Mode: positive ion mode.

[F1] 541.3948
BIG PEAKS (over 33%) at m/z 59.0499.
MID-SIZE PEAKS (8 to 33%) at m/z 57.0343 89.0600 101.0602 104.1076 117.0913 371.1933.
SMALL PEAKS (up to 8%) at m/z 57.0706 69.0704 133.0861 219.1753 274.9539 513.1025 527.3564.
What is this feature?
[M+H]+ of C27H56O10; probably PPG (9), CC(O)COC(C)COC(C)COC(C)COC(C)COC(C)COC(C)COC(C)COC(C)CO or a near isomer. Class: Organooxygen compounds. Retention 35.9 min.
Fragment ions: m/z 57.0343 C3H5O+; m/z 59.0499 C3H7O+; m/z 69.0704 C5H9+; m/z 89.0600 C4H9O2+; m/z 101.0602 C5H9O2+; m/z 117.0913 C6H13O2+; m/z 133.0861 C6H13O3+; m/z 219.1753 C15H23O+; m/z 371.1933 C15H31O10+ (loss of C12H26)
Ranked candidates for C27H56O10 [M+H]+: PPG (9), CC(O)COC(C)COC(C)COC(C)COC(C)COC(C)COC(C)COC(C)COC(C)CO 0.35; other 0.65

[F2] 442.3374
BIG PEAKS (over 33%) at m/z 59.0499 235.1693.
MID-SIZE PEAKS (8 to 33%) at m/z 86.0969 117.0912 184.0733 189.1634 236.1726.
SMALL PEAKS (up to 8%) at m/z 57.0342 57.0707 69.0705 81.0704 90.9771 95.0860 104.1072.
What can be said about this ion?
[M+NH4]+ of C21H44O8; best candidate, uncertain: PPG (7), CC(O)COC(C)COC(C)COC(C)COC(C)COC(C)COC(C)CO. Retention 35.8 min.
Fragment ions: m/z 57.0342 C3H5O+; m/z 57.0707 C4H9+; m/z 59.0499 C3H7O+; m/z 69.0705 C5H9+; m/z 81.0704 C6H9+; m/z 95.0860 C7H11+; m/z 117.0912 C6H13O2+; m/z 189.1634 C14H21+; m/z 235.1693 C15H23O2+
Ranked candidates for C21H44O8 [M+NH4]+: PPG (7), CC(O)COC(C)COC(C)COC(C)COC(C)COC(C)COC(C)CO 0.60; other 0.40

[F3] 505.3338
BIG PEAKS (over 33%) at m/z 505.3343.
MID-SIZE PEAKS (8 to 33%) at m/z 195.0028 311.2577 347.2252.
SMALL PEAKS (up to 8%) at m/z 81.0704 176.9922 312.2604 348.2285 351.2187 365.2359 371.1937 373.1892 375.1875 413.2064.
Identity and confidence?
Ion formula C24H50NaO9+; adduct and structure open. Another ion of the same compound would help confirm this. Retention 36.5 min.

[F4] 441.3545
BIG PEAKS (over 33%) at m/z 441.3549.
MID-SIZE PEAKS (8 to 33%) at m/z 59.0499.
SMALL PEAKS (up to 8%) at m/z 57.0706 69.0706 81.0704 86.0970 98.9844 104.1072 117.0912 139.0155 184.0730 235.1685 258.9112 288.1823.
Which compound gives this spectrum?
Low-mass fragments fit 117.0912 C6H13O2+, 104.1072 C5H14NO+, 86.0970 C5H12N+, 81.0704 C6H9+, 69.0706 C5H9+, 59.0499 C3H7O+, 57.0706 C4H9+. Retention 36.2 min.

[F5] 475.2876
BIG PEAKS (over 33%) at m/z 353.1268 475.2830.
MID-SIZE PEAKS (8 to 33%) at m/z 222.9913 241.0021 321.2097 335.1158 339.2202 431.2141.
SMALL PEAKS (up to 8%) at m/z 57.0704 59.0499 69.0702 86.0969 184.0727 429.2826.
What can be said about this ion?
Precursor loses CH2O2 to 429.2826. Low-mass fragments fit 86.0969 C5H12N+, 69.0702 C5H9+, 59.0499 C3H7O+, 57.0704 C4H9+. Retention 35.9 min.

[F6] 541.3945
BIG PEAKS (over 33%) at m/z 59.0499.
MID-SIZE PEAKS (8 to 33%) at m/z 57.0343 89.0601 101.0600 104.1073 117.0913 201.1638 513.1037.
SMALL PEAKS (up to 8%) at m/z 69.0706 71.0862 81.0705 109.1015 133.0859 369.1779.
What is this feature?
[M+H]+ of C27H56O10; best candidate, uncertain: PPG (9), CC(O)COC(C)COC(C)COC(C)COC(C)COC(C)COC(C)COC(C)COC(C)CO. Retention 35.5 min.
Fragment ions: m/z 57.0343 C3H5O+; m/z 59.0499 C3H7O+; m/z 71.0862 C5H11+; m/z 89.0601 C4H9O2+; m/z 101.0600 C5H9O2+; m/z 117.0913 C6H13O2+; m/z 201.1638 C15H21+
Ranked candidates for C27H56O10 [M+H]+: PPG (9), CC(O)COC(C)COC(C)COC(C)COC(C)COC(C)COC(C)COC(C)COC(C)CO 0.60; other 0.40

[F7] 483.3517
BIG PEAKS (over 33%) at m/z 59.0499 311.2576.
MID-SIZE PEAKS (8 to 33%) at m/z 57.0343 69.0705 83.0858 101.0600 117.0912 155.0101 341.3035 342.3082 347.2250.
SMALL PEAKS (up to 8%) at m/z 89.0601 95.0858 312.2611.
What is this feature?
[M+H]+ of C24H50O9; probably PPG (8), CC(O)COC(C)COC(C)COC(C)COC(C)COC(C)COC(C)COC(C)CO or a near isomer. Class: Organooxygen compounds. Retention 36.5 min.
Fragment ions: m/z 57.0343 C3H5O+; m/z 59.0499 C3H7O+; m/z 69.0705 C5H9+; m/z 83.0858 C6H11+; m/z 89.0601 C4H9O2+; m/z 95.0858 C7H11+; m/z 101.0600 C5H9O2+; m/z 117.0912 C6H13O2+
Ranked candidates for C24H50O9 [M+H]+: PPG (8), CC(O)COC(C)COC(C)COC(C)COC(C)COC(C)COC(C)COC(C)CO 0.22; CC(O)COC(C)COC(C)COC(C)COCC(C)OCC(C)OCC(C)OCC(C)O 0.13; other 0.65

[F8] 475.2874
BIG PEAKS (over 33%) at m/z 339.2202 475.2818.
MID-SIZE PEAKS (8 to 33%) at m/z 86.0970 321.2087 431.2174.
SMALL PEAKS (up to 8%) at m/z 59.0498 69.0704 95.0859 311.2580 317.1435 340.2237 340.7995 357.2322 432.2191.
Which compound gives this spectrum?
Low-mass fragments fit 95.0859 C7H11+, 86.0970 C5H12N+, 69.0704 C5H9+, 59.0498 C3H7O+. Retention 35.6 min.

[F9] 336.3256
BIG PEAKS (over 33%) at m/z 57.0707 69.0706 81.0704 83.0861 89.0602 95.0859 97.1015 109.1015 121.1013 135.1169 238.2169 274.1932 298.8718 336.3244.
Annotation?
Tentative formulas, best first: C22H42NO+ 0.90. The first would be C22H41NO as [M+H]+. If C22H42NO+: fragments: 238.2169 C15H28NO+, 135.1169 C10H15+, 121.1013 C9H13+, 109.1015 C8H13+, 97.1015 C7H13+, 95.0859 C7H11+, 83.0861 C6H11+, 81.0704 C6H9+, 69.0706 C5H9+, 57.0707 C4H9+. Retention 36.2 min.

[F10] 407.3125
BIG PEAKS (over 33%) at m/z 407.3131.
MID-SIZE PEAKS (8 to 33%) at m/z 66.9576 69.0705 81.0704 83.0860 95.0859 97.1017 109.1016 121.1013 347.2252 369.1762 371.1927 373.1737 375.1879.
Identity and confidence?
Ion formula C23H44NaO4+; adduct and structure open. Another ion of the same compound would help confirm this. Retention 36.4 min.
Fragment ions: m/z 69.0705 C5H9+; m/z 81.0704 C6H9+; m/z 83.0860 C6H11+; m/z 95.0859 C7H11+; m/z 97.1017 C7H13+; m/z 109.1016 C8H13+; m/z 121.1013 C9H13+; m/z 407.3131 C23H44NaO4+ (precursor)

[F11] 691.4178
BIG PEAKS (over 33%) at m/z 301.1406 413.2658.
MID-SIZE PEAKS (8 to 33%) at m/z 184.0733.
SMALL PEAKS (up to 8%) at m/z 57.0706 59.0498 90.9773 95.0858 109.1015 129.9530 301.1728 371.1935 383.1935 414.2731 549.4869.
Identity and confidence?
C40H60NaO8+; most likely C40H60O8 as [M+Na]+. No structure assigned. Retention 36.0 min.
Fragment ions: m/z 59.0498 C3H7O+; m/z 184.0733 C9H12O4+•; m/z 301.1406 C16H22NaO4+; m/z 413.2658 C24H38NaO4+

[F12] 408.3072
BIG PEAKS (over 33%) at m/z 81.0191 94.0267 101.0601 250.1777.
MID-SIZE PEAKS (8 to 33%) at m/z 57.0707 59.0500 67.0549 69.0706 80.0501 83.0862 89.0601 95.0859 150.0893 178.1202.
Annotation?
Low-mass fragments fit 101.0601 C5H9O2+, 95.0859 C7H11+, 89.0601 C4H9O2+, 83.0862 C6H11+, 80.0501 C5H6N+, 69.0706 C5H9+, 67.0549 C5H7+, 57.0707 C4H9+. Retention 35.3 min.

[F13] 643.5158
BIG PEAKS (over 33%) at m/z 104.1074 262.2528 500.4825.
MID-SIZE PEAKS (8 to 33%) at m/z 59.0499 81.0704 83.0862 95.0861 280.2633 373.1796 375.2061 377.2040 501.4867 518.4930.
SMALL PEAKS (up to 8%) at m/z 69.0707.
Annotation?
Tentatively CCCCCCCCCC=CCCC=CC(O)C(COP(=O)(O)CCN)NC(=O)CCCCCCCCCCCCCCC or a related isomer (C36H71N2O5P, [M+H]+). Class: Sphingolipids. Retention 36.1 min.
Fragment ions: m/z 59.0499 C3H7O+; m/z 69.0707 C5H9+; m/z 81.0704 C6H9+; m/z 83.0862 C6H11+; m/z 95.0861 C7H11+; m/z 104.1074 C5H14NO+; m/z 262.2528 C18H32N+; m/z 280.2633 C18H34NO+; m/z 375.2061 C17H32N2O5P+; m/z 500.4825 C34H62NO+ (loss of C2H10NO4P); m/z 518.4930 C34H64NO2+ (loss of C2H8NO3P)
Ranked candidates for C36H71N2O5P [M+H]+: CCCCCCCCCC=CCCC=CC(O)C(COP(=O)(O)CCN)NC(=O)CCCCCCCCCCCCCCC 0.37; other 0.63

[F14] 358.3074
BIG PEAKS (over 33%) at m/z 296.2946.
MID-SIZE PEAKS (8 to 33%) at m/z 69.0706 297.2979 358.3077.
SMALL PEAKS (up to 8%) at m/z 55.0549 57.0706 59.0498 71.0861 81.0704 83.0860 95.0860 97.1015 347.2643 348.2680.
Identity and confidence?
Best ion formula, uncertain: C22H41NNaO+. Another ion of the same compound would help confirm this. Retention 36.2 min.
Fragment ions: m/z 55.0549 C4H7+; m/z 57.0706 C4H9+; m/z 59.0498 C3H7O+; m/z 69.0706 C5H9+; m/z 71.0861 C5H11+; m/z 81.0704 C6H9+; m/z 83.0860 C6H11+; m/z 95.0860 C7H11+; m/z 97.1015 C7H13+; m/z 296.2946 C19H38NO+ (loss of C3H3Na); m/z 358.3077 C22H41NNaO+ (precursor)

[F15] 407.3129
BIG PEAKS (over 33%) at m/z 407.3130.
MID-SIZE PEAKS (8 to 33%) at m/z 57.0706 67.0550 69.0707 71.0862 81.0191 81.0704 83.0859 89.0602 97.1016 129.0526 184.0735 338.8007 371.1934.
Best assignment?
Low-mass fragments fit 97.1016 C7H13+, 89.0602 C4H9O2+, 83.0859 C6H11+, 81.0704 C6H9+, 71.0862 C5H11+, 69.0707 C5H9+, 67.0550 C5H7+, 57.0706 C4H9+. Retention 35.9 min.

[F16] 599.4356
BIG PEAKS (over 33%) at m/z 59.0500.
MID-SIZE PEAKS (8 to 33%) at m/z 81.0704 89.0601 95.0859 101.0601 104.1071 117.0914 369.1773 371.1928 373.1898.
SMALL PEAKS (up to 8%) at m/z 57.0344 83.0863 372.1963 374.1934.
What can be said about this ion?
C30H63O11+; most likely C30H62O11 as [M+H]+. No structure assigned. Retention 36.5 min.
Fragment ions: m/z 57.0344 C3H5O+; m/z 59.0500 C3H7O+; m/z 81.0704 C6H9+; m/z 89.0601 C4H9O2+; m/z 95.0859 C7H11+; m/z 101.0601 C5H9O2+; m/z 117.0914 C6H13O2+; m/z 371.1928 C15H31O10+
Ranked candidates for C30H62O11 [M+H]+: PPG (10), CC(O)COC(C)COC(C)COC(C)COC(C)COC(C)COC(C)COC(C)COC(C)COC(C)CO 0.24; other 0.76

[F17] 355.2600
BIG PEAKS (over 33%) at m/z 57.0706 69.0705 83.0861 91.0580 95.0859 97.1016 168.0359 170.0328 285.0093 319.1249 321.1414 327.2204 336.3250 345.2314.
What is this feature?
Low-mass fragments fit 97.1016 C7H13+, 95.0859 C7H11+, 83.0861 C6H11+, 69.0705 C5H9+, 57.0706 C4H9+. Retention 35.9 min.

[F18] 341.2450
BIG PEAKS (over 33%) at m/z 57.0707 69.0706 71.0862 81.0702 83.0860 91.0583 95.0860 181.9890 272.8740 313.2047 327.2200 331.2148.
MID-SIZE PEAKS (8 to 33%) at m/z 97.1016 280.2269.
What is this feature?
Ion formula C21H34NaO2+; adduct and structure open. Another ion of the same compound would help confirm this. Retention 35.6 min.
Fragment ions: m/z 57.0707 C4H9+; m/z 69.0706 C5H9+; m/z 71.0862 C5H11+; m/z 81.0702 C6H9+; m/z 83.0860 C6H11+; m/z 95.0860 C7H11+; m/z 97.1016 C7H13+

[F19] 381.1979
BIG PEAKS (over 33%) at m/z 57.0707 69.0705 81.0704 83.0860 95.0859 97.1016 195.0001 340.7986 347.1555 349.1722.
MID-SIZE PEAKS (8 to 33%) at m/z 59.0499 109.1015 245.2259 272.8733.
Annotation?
Precursor loses CH4O to 349.1722. Low-mass fragments fit 109.1015 C8H13+, 97.1016 C7H13+, 95.0859 C7H11+, 83.0860 C6H11+, 81.0704 C6H9+, 69.0705 C5H9+, 59.0499 C3H7O+, 57.0707 C4H9+. Retention 35.7 min.

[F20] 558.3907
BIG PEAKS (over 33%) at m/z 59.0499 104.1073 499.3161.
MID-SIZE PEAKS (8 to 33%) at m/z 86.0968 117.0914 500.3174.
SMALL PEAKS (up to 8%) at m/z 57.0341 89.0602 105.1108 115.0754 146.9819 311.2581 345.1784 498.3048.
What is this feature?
C28H58NNaO6P+; most likely C28H58NO6P as [M+Na]+. No structure assigned. Retention 35.4 min.
Fragment ions: m/z 57.0341 C3H5O+; m/z 59.0499 C3H7O+; m/z 86.0968 C5H12N+; m/z 104.1073 C5H14NO+; m/z 117.0914 C6H13O2+; m/z 311.2581 C19H35O3+; m/z 499.3161 C25H49NaO6P+ (loss of C3H9N)
Ranked candidates for C28H58NO6P [M+Na]+: CCCCCCCCCCCCCCCCCCOCC(CP(=O)([O-])OCC[N+](C)(C)C)OC(C)=O 0.18; 1-octadecyl-2-(1E-ethenyl)-glycero-3-phosphocholine, C=COC(COCCCCCCCCCCCCCCCCCC)COP(=O)([O-])OCC[N+](C)(C)C 0.13; CCCCCCC=CCCCCCCCCCCCOCC(COP(=O)([O-])OCC[N+](C)(C)C)OC 0.05; other 0.64

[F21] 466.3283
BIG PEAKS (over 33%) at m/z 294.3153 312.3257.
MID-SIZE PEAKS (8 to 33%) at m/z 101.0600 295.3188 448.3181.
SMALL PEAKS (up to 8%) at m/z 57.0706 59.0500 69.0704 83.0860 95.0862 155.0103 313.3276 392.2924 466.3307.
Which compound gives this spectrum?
C23H49NO6P+; most likely C23H48NO6P as [M+H]+. No structure assigned. Retention 36.2 min.
Fragment ions: m/z 101.0600 C5H9O2+; m/z 155.0103 C3H8O5P+; m/z 294.3153 C20H40N+ (loss of C3H9O6P); m/z 312.3257 C20H42NO+ (loss of C3H7O5P); m/z 392.2924 C20H43NO4P+ (loss of C3H6O2); m/z 448.3181 C23H47NO5P+ (loss of H2O); m/z 466.3307 C23H49NO6P+ (precursor)

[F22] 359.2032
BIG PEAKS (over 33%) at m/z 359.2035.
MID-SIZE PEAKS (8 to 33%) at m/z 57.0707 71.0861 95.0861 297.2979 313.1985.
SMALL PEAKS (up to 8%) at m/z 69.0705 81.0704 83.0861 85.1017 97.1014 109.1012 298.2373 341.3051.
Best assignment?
Precursor loses CH2O2 to 313.1985. Low-mass fragments fit 109.1012 C8H13+, 97.1014 C7H13+, 95.0861 C7H11+, 85.1017 C6H13+, 83.0861 C6H11+, 81.0704 C6H9+, 71.0861 C5H11+, 69.0705 C5H9+, 57.0707 C4H9+. Retention 35.3 min.

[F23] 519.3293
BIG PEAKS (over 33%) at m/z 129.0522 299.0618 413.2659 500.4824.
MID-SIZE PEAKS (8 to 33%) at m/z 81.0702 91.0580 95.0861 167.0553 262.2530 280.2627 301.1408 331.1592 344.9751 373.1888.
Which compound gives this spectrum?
Low-mass fragments fit 95.0861 C7H11+, 81.0702 C6H9+. Retention 35.9 min.

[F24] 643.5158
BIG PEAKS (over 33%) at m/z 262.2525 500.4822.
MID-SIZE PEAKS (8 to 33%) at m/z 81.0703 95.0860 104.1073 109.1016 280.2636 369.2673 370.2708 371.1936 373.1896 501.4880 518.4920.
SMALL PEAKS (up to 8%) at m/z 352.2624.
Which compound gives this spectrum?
Tentatively CCCCCCCCCC=CCCC=CC(O)C(COP(=O)(O)CCN)NC(=O)CCCCCCCCCCCCCCC or a related isomer (C36H71N2O5P, [M+H]+). Retention 36.5 min.
Fragment ions: m/z 81.0703 C6H9+; m/z 95.0860 C7H11+; m/z 104.1073 C5H14NO+; m/z 109.1016 C8H13+; m/z 262.2525 C18H32N+; m/z 280.2636 C18H34NO+; m/z 352.2624 C17H39NO4P+; m/z 500.4822 C34H62NO+ (loss of C2H10NO4P)
Ranked candidates for C36H71N2O5P [M+H]+: CCCCCCCCCC=CCCC=CC(O)C(COP(=O)(O)CCN)NC(=O)CCCCCCCCCCCCCCC 0.37; other 0.63

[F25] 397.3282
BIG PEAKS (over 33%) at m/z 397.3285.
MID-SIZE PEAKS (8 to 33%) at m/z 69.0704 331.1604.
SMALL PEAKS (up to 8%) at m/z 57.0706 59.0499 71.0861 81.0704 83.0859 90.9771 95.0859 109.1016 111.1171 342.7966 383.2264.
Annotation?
Best ion formula, uncertain: C22H46NaO4+. Retention 36.2 min.
Fragment ions: m/z 57.0706 C4H9+; m/z 59.0499 C3H7O+; m/z 69.0704 C5H9+; m/z 71.0861 C5H11+; m/z 81.0704 C6H9+; m/z 83.0859 C6H11+; m/z 95.0859 C7H11+; m/z 109.1016 C8H13+; m/z 111.1171 C8H15+; m/z 397.3285 C22H46NaO4+ (precursor)

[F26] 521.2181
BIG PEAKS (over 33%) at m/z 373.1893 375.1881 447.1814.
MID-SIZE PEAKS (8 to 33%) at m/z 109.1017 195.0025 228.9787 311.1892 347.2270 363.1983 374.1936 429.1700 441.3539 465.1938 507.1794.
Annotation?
Low-mass fragments fit 109.1017 C8H13+. Retention 36.6 min.

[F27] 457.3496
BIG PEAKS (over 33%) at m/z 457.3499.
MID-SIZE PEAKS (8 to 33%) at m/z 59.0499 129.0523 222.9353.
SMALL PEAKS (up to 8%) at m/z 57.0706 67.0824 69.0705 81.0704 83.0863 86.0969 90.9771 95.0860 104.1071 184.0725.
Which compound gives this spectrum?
Low-mass fragments fit 104.1071 C5H14NO+, 95.0860 C7H11+, 86.0969 C5H12N+, 83.0863 C6H11+, 81.0704 C6H9+, 69.0705 C5H9+, 59.0499 C3H7O+, 57.0706 C4H9+. Retention 35.5 min.

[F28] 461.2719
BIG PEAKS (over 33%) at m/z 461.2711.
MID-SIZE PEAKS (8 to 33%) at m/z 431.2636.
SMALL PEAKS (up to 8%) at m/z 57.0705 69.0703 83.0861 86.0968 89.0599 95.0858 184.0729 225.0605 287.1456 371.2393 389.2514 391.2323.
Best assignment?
Precursor loses CH2O to 431.2636. Low-mass fragments fit 95.0858 C7H11+, 89.0599 C4H9O2+, 86.0968 C5H12N+, 83.0861 C6H11+, 69.0703 C5H9+, 57.0705 C4H9+. Retention 36.2 min.

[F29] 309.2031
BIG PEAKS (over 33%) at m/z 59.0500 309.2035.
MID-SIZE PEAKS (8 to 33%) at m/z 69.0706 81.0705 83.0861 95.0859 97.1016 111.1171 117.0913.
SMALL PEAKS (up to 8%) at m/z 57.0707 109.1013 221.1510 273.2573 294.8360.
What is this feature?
Best ion formula, uncertain: C16H30NaO4+. Retention 36.0 min.
Fragment ions: m/z 57.0707 C4H9+; m/z 59.0500 C3H7O+; m/z 69.0706 C5H9+; m/z 81.0705 C6H9+; m/z 83.0861 C6H11+; m/z 95.0859 C7H11+; m/z 97.1016 C7H13+; m/z 109.1013 C8H13+; m/z 111.1171 C8H15+ (loss of C8H15NaO4); m/z 117.0913 C6H13O2+ (loss of C10H17NaO2); m/z 221.1510 C12H22NaO2+ (loss of C4H8O2); m/z 309.2035 C16H30NaO4+ (precursor)
Ranked candidates for C16H30O4 [M+Na]+: 3-butanoyloxydodecanoic acid, CCCCCCCCCC(CC(=O)O)OC(=O)CCC 0.20; other 0.80

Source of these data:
Species: Bathymodiolus azoricus
Mass spectrometer: Q Exactive
Study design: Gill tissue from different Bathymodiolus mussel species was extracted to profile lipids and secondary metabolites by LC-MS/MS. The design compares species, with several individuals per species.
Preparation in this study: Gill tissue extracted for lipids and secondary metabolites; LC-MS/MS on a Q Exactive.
Material: gill tissue
Study: Bathymodiolus comp
